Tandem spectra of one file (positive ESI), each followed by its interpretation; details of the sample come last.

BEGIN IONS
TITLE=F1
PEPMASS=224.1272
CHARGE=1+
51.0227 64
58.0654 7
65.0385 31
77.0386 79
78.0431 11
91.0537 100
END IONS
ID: The ion is C12H18NO3+. A better scan would help confirm this. Retention time: 11 s.
Peak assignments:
- m/z 51.0227 C4H3+ (loss of C8H15NO3)
- m/z 58.0654 C3H8N+ (loss of C9H10O3)
- m/z 65.0385 C5H5+ (loss of C7H13NO3)
- m/z 77.0386 C6H5+ (loss of C6H13NO3)
- m/z 91.0537 C7H7+ (loss of C5H11NO3)

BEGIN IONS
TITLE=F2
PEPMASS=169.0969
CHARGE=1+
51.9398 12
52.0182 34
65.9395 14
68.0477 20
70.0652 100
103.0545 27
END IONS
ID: Likely formula C8H12N2O2 ([M+H]+, ion C8H13N2O2+). Retention time: 38 s.
Peak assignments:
- m/z 52.0182 C3H2N+ (loss of C5H11NO2)
- m/z 68.0477 C4H6N+ (loss of C4H7NO2)
- m/z 70.0652 C4H8N+ (loss of C4H5NO2)

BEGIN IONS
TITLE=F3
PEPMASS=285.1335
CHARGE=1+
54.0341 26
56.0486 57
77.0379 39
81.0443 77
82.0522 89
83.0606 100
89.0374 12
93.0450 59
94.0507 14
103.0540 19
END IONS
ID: Tentative formulas, best first: C15H17N4O2+ (score 0.66, explains 86%). The first would be C15H16N4O2 as [M+H]+. Under C15H17N4O2+: peaks explained: 103.0540 C8H7+, 93.0450 C5H5N2+, 89.0374 C7H5+, 83.0606 C4H7N2+, 81.0443 C4H5N2+, 77.0379 C6H5+, 56.0486 C3H6N+, 54.0341 C3H4N+. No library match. Retention time: 39 s.

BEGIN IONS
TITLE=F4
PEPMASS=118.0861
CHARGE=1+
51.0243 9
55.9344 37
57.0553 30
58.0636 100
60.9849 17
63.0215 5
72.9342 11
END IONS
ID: The ion is C5H12NO2+. A better scan would help confirm this. Retention time: 42 s.
Peak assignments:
- m/z 51.0243 C4H3+ (loss of CH9NO2)
- m/z 58.0636 C3H8N+ (loss of C2H4O2)

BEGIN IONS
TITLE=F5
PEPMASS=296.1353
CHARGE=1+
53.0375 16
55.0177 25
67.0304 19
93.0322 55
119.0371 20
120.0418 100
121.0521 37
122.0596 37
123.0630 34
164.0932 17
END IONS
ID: Likely N6,N6-Dimethyladenosine, CN(C)c1ncnc2c1ncn2C1OC(CO)C(O)C1O (C12H17N5O4, [M+H]+). Retention time: 43 s.
Possible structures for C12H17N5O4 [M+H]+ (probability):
- 0.74 N6,N6-Dimethyladenosine, CN(C)c1ncnc2c1ncn2C1OC(CO)C(O)C1O
- 0.26 something else
Peak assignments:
- m/z 53.0375 C4H5+
- m/z 55.0177 C3H3O+
- m/z 67.0304 C3H3N2+
- m/z 93.0322 C6H5O+
- m/z 122.0596 C7H8NO+ (loss of C5H10N4O3)
- m/z 164.0932 C7H10N5+ (loss of C5H8O4)

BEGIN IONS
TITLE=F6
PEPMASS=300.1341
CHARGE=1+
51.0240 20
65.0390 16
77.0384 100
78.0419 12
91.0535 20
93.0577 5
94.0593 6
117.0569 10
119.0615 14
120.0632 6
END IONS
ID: Likely formula C16H17N3O3 ([M+H]+, ion C16H18N3O3+). Retention time: 45 s.
Peak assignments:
- m/z 51.0240 C4H3+
- m/z 65.0390 C5H5+
- m/z 77.0384 C6H5+
- m/z 91.0535 C7H7+
- m/z 119.0615 C7H7N2+ (loss of C9H11NO3)

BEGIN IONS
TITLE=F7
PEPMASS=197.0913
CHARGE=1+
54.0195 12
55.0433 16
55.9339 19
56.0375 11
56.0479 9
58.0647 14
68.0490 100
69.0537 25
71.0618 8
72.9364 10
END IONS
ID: Tentative composition C9H13N2O3+. Retention time: 46 s.
Peak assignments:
- m/z 56.0479 C3H6N+ (loss of C6H7NO3)
- m/z 58.0647 C3H8N+ (loss of C6H5NO3)
- m/z 68.0490 C4H6N+ (loss of C5H7NO3)

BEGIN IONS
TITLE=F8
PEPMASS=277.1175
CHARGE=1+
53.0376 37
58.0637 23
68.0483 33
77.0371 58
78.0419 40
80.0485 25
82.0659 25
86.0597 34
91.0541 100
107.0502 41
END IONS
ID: Likely O=C(O)C1CCC2CN1C(=O)N2OCc1ccccc1 (C14H16N2O4, [M+H]+). Retention time: 47 s.
Possible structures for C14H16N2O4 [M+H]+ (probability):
- 0.71 O=C(O)C1CCC2CN1C(=O)N2OCc1ccccc1
- 0.29 something else
Peak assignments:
- m/z 53.0376 C4H5+
- m/z 58.0637 C3H8N+
- m/z 68.0483 C4H6N+
- m/z 77.0371 C6H5+ phenyl
- m/z 80.0485 C5H6N+ (loss of C9H11NO4)
- m/z 82.0659 C5H8N+ (loss of C9H9NO4)
- m/z 86.0597 C4H8NO+ (loss of C10H9NO3)
- m/z 91.0541 C7H7+ benzyl/tropylium
- m/z 107.0502 C7H7O+ (loss of C7H10N2O3)

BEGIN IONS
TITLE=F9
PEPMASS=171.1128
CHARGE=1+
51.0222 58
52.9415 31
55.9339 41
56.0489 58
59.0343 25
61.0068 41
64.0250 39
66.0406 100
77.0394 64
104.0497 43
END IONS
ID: Likely formula C8H14N2O2 ([M+H]+, ion C8H15N2O2+). A better scan would help confirm this. Retention time: 51 s.
Peak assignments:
- m/z 51.0222 C4H3+ (loss of C4H12N2O2)
- m/z 56.0489 C3H6N+ (loss of C5H9NO2)
- m/z 77.0394 C6H5+ (loss of C2H10N2O2)
- m/z 104.0497 C7H6N+ (loss of CH9NO2)

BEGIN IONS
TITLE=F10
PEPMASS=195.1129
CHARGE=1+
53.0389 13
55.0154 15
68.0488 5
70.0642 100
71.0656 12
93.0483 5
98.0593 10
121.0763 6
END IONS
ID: [M+H]+ of C10H14N2O2; probably O=C1C2CCCN2C(=O)C2CCCN12 or a near isomer. Retention time: 52 s.
Possible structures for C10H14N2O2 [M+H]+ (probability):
- 0.72 O=C1C2CCCN2C(=O)C2CCCN12
- 0.05 C=CCC1NC(=O)C2CCCN2C1=O
- 0.23 something else
Peak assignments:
- m/z 53.0389 C4H5+ (loss of C6H10N2O2)
- m/z 68.0488 C4H6N+ (loss of C6H9NO2)
- m/z 70.0642 C4H8N+ (loss of C6H7NO2)
- m/z 98.0593 C5H8NO+ (loss of C5H7NO)
- m/z 121.0763 C7H9N2+ (loss of C3H6O2)

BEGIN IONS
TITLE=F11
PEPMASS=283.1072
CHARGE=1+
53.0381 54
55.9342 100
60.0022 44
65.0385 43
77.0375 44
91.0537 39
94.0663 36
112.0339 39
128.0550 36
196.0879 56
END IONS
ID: Tentative composition C16H15N2O3+. A better scan would help confirm this. Much of the strong signal is not assigned to this ion. Retention time: 52 s.

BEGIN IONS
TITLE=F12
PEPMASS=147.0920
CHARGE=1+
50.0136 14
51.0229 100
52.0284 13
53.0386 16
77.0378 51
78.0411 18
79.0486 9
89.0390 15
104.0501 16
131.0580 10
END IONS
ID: Likely Dimethylbenzimidazole, Cc1cc2nc[nH]c2cc1C (C9H10N2, [M+H]+). Retention time: 54 s.
Possible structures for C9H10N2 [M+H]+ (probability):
- 0.71 Dimethylbenzimidazole, Cc1cc2nc[nH]c2cc1C
- 0.29 something else
Peak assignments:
- m/z 51.0229 C4H3+ (loss of C5H8N2)
- m/z 53.0386 C4H5+ (loss of C5H6N2)
- m/z 77.0378 C6H5+ phenyl
- m/z 89.0390 C7H5+ (loss of C2H6N2)
- m/z 104.0501 C7H6N+ (loss of C2H5N)

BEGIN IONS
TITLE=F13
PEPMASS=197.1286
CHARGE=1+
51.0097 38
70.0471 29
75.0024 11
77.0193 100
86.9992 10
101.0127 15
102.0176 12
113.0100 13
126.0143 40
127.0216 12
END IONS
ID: Tentative composition C10H17N2O2+. A better scan would help confirm this. Much of the strong signal is not assigned to this ion. Retention time: 61 s.

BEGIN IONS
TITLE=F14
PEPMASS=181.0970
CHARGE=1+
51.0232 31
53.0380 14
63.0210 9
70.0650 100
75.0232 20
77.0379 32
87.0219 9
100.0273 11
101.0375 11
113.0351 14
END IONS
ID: Tentative composition C9H13N2O2+. A better scan would help confirm this. Retention time: 61 s.
Peak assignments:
- m/z 51.0232 C4H3+ (loss of C5H10N2O2)
- m/z 53.0380 C4H5+ (loss of C5H8N2O2)
- m/z 70.0650 C4H8N+ (loss of C5H5NO2)
- m/z 77.0379 C6H5+ (loss of C3H8N2O2)
- m/z 101.0375 C8H5+ (loss of CH8N2O2)
- m/z 113.0351 C4H5N2O2+ (loss of C5H8)

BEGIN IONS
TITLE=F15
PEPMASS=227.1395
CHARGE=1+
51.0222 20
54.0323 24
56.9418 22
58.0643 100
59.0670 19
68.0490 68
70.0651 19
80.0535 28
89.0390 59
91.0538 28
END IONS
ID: [M+H]+ of C11H18N2O3; a weak lead is cyclo(L-Leu-L-4-Hyp), CC(C)CC1NC(=O)C2CC(O)CN2C1=O or something close to it. Likely class: Carboxylic acids and derivatives. A better scan would help confirm this. Retention time: 62 s.
Possible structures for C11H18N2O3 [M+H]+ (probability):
- 0.21 cyclo(L-Leu-L-4-Hyp), CC(C)CC1NC(=O)C2CC(O)CN2C1=O
- 0.05 CC(C)CC1NC(=O)C2C(O)CCN2C1=O
- 0.04 CCC(C)C1NC(=O)C2CC(O)CN2C1=O
- 0.04 CCC(C)C1NC(=O)C2C(O)CCN2C1=O
- 0.66 something else
Peak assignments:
- m/z 51.0222 C4H3+ (loss of C7H16N2O3)
- m/z 54.0323 C3H4N+ (loss of C8H15NO3)
- m/z 58.0643 C3H8N+ (loss of C8H11NO3)
- m/z 68.0490 C4H6N+ (loss of C7H13NO3)
- m/z 70.0651 C4H8N+ (loss of C7H11NO3)
- m/z 89.0390 C7H5+ (loss of C4H14N2O3)
- m/z 91.0538 C7H7+ (loss of C4H12N2O3)

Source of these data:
Source: Antarctic bacteria
Instrument: Agilent QTOF
Data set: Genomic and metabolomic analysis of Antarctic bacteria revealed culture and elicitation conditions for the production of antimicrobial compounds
Tags: Metabolome, Antarctic, Bacteria
